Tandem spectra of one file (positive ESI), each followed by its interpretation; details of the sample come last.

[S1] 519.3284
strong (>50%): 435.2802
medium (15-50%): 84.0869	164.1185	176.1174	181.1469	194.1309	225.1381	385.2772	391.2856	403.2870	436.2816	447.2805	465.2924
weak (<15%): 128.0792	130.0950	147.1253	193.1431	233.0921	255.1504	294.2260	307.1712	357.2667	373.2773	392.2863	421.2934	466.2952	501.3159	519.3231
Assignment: Precursor loses H2O to 501.3159. Small ions: 147.1253 C5H15N4O+. Tentative formulas, best first: C26H43N6O5+ 0.09. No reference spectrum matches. Observed at 4.1 min.

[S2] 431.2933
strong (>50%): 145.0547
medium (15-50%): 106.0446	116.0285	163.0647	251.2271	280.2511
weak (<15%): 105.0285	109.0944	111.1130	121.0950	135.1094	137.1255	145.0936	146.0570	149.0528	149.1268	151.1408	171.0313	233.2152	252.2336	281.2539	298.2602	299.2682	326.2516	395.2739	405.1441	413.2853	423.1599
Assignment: Precursor loses H2O to 413.2853, C6H12O6 to 251.2271. No confident formula. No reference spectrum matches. Observed at 6.6 min.

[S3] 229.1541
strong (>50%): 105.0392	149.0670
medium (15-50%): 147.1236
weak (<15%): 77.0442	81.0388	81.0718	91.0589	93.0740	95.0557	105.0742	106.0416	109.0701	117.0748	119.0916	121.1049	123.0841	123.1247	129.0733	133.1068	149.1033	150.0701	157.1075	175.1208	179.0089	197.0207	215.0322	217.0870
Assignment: Precursor loses 3 H2O to 175.1208. No confident formula. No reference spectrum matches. Observed at 4.3 min.

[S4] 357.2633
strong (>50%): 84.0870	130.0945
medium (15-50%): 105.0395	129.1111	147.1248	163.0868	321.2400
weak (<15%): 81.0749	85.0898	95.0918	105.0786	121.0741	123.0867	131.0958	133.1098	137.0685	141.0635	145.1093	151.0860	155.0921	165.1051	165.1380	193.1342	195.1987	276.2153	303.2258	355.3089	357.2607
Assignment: Precursor loses 2 H2O to 321.2400. Small ions: 147.1248 C5H15N4O+. No confident formula. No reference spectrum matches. Observed at 4.1 min.

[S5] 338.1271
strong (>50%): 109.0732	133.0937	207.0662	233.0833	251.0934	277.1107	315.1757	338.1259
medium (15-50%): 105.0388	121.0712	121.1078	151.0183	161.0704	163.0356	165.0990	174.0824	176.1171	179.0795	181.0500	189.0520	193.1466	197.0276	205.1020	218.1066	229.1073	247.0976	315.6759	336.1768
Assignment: No confident formula. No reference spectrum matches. Observed at 3.5 min.

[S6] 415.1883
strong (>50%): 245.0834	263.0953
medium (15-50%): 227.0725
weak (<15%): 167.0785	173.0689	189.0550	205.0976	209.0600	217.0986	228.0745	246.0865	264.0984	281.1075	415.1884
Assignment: Tentative formulas, best first: C22H27N2O6+ 0.16. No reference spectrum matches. Observed at 3.5 min.

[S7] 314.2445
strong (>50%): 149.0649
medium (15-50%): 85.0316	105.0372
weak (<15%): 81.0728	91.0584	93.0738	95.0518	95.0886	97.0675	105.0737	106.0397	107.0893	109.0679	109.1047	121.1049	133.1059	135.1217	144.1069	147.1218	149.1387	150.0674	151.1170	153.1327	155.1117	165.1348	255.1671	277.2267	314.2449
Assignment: Ion formula probably C18H33O4+. The selected precursor is its M+1 isotope peak. Observed at 4.7 min.

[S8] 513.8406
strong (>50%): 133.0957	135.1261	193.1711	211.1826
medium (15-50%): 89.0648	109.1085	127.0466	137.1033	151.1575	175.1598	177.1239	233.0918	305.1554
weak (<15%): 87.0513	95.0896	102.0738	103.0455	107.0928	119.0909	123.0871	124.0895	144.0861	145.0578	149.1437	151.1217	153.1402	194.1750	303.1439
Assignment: Small ions: 153.1402 C9H17N2+, 133.0957 C5H13N2O2+. No confident formula. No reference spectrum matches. Observed at 3.9 min.

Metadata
Organism or sample type: Homo sapiens
Instrument: maXis
Preparation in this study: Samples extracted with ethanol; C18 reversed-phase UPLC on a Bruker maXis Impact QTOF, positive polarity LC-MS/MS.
Method: C18 RP-UPLC maXis Impact positive mode
Material: feces
Clinical group: healthy late preterm infant
Tags: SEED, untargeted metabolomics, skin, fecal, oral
